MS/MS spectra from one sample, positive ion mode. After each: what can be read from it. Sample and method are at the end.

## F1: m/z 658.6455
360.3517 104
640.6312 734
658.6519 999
Mass differences fit H2O to 640.6312. Best ion formula, uncertain: C42H85NNaO2+. Another ion of the same compound would help confirm this. Elutes at 9.3 min.

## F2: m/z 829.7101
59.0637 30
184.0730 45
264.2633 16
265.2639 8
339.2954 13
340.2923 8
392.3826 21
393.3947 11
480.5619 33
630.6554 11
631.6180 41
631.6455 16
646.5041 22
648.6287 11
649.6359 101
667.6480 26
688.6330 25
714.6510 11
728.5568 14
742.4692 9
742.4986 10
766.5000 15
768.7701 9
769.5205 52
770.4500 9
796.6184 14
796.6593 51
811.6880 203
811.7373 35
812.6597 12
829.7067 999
Best ion formula, uncertain: C52H94NO6+. What was isolated is the M+1 isotope of that ion. Elutes at 9.4 min.

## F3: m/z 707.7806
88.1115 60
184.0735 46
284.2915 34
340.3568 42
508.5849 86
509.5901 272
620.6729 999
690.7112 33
By mass alone: 88.1115 C5H14N+. Tentative formulas, best first: C47H99N2O+ (score 0.20, explains 50%). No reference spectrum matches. Elutes at 10.0 min.

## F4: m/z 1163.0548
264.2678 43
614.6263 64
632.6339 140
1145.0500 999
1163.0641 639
Best ion formula, uncertain: C72H138NO9+. What was isolated is the M+2 isotope of that ion. Elutes at 10.9 min.

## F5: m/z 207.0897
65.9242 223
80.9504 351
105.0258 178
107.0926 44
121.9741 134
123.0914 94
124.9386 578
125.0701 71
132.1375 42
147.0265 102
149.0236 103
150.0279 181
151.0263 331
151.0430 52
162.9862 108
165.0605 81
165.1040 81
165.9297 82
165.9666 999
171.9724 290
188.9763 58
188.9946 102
Probably not a sample metabolite as such: calcium adduct ion, CaC8H18NONa+. Estimated probability 0.67. Elutes at 11.4 min.

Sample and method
Sample origin: Mus musculus
Run details: time: 24 weeks of age; strain: C57BL/6; treatment: high-fat diet plus streptozotocin; material: dorsal root ganglia
Title: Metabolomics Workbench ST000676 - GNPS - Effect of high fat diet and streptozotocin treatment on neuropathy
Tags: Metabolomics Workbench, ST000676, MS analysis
